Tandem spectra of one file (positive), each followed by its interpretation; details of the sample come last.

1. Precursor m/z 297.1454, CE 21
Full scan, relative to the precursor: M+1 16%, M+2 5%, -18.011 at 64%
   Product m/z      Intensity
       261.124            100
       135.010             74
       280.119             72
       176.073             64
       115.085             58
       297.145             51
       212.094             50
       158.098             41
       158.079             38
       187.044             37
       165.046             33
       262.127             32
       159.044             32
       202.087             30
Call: Candidate ion formulas, none certain: C11H25N2O5S+ 0.32. Losses from the precursor: NH3 to 280.119, 2 H2O to 261.124. RT 801 s.

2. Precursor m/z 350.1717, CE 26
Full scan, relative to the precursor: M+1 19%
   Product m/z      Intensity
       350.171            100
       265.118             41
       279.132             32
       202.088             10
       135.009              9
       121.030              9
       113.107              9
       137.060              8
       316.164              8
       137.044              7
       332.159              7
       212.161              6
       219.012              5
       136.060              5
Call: Small ions: 113.107 C6H13N2+. RT 801 s.

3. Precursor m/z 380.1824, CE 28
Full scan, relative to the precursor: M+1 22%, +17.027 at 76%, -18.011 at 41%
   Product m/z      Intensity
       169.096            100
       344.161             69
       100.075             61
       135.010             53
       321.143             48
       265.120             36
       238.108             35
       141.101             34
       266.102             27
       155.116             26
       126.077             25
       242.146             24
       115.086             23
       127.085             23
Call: Losses from the precursor: 2 H2O to 344.161. Small ions: 169.096 C8H13N2O2+, 141.101 C7H13N2O+, 127.085 C6H11N2O+, 115.086 C5H11N2O+, 100.075 C5H10NO+. RT 802 s.

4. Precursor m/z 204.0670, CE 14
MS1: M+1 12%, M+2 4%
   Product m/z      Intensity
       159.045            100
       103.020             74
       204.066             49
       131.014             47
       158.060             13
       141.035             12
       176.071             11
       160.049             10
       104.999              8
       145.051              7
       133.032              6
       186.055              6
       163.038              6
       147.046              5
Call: Losses from the precursor: CO to 176.071, CH3NO to 159.045. RT 804 s.

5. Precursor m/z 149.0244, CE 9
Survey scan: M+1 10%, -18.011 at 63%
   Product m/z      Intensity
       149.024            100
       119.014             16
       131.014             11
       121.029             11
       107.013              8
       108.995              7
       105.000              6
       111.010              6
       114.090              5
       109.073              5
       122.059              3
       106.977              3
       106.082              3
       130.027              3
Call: Losses from the precursor: H2O to 131.014, CO to 121.029, CH2O to 119.014, C2H2O to 107.013. RT 805 s.

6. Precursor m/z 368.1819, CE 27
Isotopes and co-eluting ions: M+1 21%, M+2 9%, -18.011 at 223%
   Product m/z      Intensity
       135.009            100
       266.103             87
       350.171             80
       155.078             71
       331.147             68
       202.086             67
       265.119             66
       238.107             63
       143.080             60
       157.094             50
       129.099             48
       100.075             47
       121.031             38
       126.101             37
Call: Candidate ion formulas, none certain: C14H30N3O6S+ 0.12. Losses from the precursor: H2O to 350.171. Small ions: 143.080 C6H11N2O2+, 126.101 C6H12N3+, 100.075 C5H10NO+. RT 806 s.

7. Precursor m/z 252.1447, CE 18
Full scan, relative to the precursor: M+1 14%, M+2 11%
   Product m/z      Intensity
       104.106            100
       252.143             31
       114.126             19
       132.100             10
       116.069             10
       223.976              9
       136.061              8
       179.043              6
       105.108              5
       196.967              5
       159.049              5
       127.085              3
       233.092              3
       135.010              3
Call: Small ions: 136.061 C5H6N5+, 132.100 C6H14NO2+, 114.126 C7H16N+, 104.106 C5H14NO+. RT 809 s.

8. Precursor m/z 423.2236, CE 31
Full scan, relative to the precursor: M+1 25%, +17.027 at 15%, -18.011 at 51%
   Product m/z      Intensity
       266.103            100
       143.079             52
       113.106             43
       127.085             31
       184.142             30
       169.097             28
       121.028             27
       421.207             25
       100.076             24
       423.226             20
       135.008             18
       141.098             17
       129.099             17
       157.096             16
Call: Small ions: 157.096 C7H13N2O2+, 127.085 C6H11N2O+, 113.106 C6H13N2+. RT 809 s.

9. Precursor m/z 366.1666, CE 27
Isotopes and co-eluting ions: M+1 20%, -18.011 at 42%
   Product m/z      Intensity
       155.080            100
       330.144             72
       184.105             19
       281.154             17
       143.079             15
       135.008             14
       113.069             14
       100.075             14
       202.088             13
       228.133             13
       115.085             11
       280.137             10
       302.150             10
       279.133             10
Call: Candidate ion formulas, none certain: C14H28N3O6S+ 0.24. Losses from the precursor: 2 H2O to 330.144, CH2O2 + H2O to 302.150. Small ions: 155.080 C7H11N2O2+, 115.085 C5H11N2O+, 113.069 C5H9N2O+, 100.075 C5H10NO+. RT 810 s.

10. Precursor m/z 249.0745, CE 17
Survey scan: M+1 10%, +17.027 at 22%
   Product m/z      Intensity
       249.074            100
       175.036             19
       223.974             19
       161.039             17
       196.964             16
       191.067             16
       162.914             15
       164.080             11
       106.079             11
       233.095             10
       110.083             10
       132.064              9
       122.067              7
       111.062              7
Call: Small ions: 132.064 C5H10NO3+. RT 812 s.

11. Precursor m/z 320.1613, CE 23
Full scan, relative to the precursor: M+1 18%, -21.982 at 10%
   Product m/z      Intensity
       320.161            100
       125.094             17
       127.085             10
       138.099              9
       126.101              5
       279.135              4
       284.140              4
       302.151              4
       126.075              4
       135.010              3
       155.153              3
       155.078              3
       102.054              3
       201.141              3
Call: Losses from the precursor: H2O to 302.151, 2 H2O to 284.140. Small ions: 155.153 C9H19N2+, 127.085 C6H11N2O+, 126.101 C6H12N3+, 102.054 C4H8NO2+. RT 812 s.

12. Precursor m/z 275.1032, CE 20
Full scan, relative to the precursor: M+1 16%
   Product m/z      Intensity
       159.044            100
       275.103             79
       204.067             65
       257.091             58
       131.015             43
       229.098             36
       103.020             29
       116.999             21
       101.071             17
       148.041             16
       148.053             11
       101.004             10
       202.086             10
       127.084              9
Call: Losses from the precursor: H2O to 257.091, CH2O2 to 229.098. Small ions: 101.071 C4H9N2O+. RT 815 s.

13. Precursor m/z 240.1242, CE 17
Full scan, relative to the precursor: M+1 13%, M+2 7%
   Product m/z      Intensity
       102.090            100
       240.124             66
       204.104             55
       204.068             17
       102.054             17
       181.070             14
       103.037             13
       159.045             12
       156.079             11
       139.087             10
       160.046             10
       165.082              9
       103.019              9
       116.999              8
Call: Candidate ion formulas, none certain: C9H22NO4S+ 0.15. Losses from the precursor: 2 H2O to 204.104. Small ions: 102.090 C5H12NO+, 102.054 C4H8NO2+. RT 817 s.

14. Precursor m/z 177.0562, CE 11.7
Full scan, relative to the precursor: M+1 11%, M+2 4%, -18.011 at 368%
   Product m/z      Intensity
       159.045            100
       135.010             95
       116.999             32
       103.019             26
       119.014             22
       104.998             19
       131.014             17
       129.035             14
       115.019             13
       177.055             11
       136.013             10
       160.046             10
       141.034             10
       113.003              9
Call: Likely aluminium adduct ion: AlC5H12NO4+. RT 819 s.

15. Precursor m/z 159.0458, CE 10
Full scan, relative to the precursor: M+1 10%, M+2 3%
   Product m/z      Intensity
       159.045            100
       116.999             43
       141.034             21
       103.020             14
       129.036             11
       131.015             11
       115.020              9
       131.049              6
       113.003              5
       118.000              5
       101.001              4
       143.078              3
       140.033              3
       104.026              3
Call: Losses from the precursor: H2O to 141.034, C2H4 to 131.015, CH2O to 129.036, C3H6 to 116.999. RT 822 s.

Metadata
Source: Homo sapiens
MS platform: Agilent 6550 QTOF
This injection: method: HILIC positive mode; material: follicular fluid; sample source: Follicular fluid; fertility status: Control
Data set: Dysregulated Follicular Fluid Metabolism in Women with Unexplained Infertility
